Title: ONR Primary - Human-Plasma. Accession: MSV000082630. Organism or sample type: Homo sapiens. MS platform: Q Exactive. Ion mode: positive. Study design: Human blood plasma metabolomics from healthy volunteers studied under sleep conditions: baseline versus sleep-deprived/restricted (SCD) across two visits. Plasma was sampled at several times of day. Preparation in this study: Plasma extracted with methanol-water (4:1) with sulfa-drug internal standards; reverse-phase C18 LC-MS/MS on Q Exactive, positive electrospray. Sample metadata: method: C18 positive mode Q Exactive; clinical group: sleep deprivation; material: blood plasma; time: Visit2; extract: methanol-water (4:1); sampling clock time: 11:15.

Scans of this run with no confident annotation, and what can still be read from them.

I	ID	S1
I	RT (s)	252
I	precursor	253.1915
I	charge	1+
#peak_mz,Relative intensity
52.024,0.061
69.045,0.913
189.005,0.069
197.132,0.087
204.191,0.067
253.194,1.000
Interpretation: Low-mass fragments fit 69.045 C3H5N2+. Ranked ion formulas (unconfirmed): C14H25N2O2+ (score 0.11, explains 47%).

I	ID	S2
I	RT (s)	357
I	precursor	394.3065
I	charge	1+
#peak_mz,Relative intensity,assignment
59.944,0.044,
70.956,0.041,
110.071,1.000,C5H8N3+
135.992,0.059,
156.077,0.749,C6H10N3O2+
188.199,0.053,
202.878,0.057,
394.303,0.106,precursor
Interpretation: Likely C16:0 N-Acyl Histidine, CCCCCCCCCCCCCCCC(=O)NC(Cc1cnc[nH]1)C(=O)O or a close isomer (C22H39N3O3, [M+H]+). Likely class: Carboxylic acids and derivatives. (p = 0.72).
Candidates for C22H39N3O3 [M+H]+, with the chance of each: C16:0 N-Acyl Histidine, CCCCCCCCCCCCCCCC(=O)NC(Cc1cnc[nH]1)C(=O)O (0.43); none of these (0.57)

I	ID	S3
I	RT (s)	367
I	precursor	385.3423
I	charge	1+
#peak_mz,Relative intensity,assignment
84.081,1.000,C5H10N+
93.994,0.029,
130.086,0.118,C6H12NO2+
134.039,0.030,
147.113,0.051,C6H15N2O2+
385.343,0.157,precursor
Interpretation: Likely formula C22H44N2O3 ([M+H]+, ion C22H45N2O3+). Likely class: Carboxylic acids and derivatives. (p = 0.97).
Candidates for C22H44N2O3 [M+H]+, with the chance of each: Lys-C16:0, CCCCCCCCCCCCCCCC(=O)NC(CCCCN)C(=O)O (0.23); CCC(C)CC(C)CCCCCCCCC(=O)NC(CCCCN)C(=O)O (in silico) (0.04); none of these (0.73)

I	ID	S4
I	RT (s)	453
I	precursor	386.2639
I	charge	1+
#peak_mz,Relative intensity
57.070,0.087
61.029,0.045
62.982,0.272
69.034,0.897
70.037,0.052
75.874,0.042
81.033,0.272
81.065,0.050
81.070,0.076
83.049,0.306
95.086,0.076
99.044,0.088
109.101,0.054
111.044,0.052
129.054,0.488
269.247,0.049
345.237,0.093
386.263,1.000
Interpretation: Low-mass fragments fit 129.054 C6H9O3+, 111.044 C6H7O2+, 109.101 C8H13+, 99.044 C5H7O2+, 95.086 C7H11+, 83.049 C5H7O+, 81.070 C6H9+, 81.033 C5H5O+, 69.034 C4H5O+, 57.070 C4H9+. Ranked ion formulas (unconfirmed): C19H36N3O5+ (score 0.49, explains 81%).

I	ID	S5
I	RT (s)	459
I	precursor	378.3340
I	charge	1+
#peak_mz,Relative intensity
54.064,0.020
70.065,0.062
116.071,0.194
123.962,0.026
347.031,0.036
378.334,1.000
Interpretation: Low-mass fragments fit 116.071 C5H10NO2+, 70.065 C4H8N+.

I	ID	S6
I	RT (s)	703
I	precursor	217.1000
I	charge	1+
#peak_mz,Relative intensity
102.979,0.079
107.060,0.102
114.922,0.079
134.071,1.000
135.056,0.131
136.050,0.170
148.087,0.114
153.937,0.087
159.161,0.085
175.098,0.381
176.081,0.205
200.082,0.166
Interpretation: Not annotated.
